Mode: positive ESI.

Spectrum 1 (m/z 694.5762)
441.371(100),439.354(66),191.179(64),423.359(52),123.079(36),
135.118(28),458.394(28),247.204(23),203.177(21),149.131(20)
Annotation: Best ion formula, uncertain: C45H76NO4+. Confidence 0.80. It comes off at 850 s.
Peak assignments: 123.079: C8H11O+ | 191.179: C14H23+ | 247.204: C17H27O+ | 423.359: C30H47O+ | 439.354: C30H47O2+ | 441.371: C30H49O2+

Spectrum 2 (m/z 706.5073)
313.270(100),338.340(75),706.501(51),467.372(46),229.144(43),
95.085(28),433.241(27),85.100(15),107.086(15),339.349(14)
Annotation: Small ions: 95.085 C7H11+, 85.100 C6H13+. It comes off at 851 s.

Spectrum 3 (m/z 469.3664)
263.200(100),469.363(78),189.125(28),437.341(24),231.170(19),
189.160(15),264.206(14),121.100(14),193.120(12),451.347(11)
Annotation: Best ion formula, uncertain: C31H49O3+. Confidence 0.56. It comes off at 852 s.
Peak assignments: 263.200: C17H27O2+ | 264.206: C17H28O2+• | 437.341: C30H45O2+ (CH4O lost) | 469.363: C31H49O3+ precursor

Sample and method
Source: Euphorbia myrsinites
Mass spectrometer: Maxis II q-TOF
Preparation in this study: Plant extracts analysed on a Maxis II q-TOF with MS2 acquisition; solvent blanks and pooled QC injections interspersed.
Project: Various plant parts
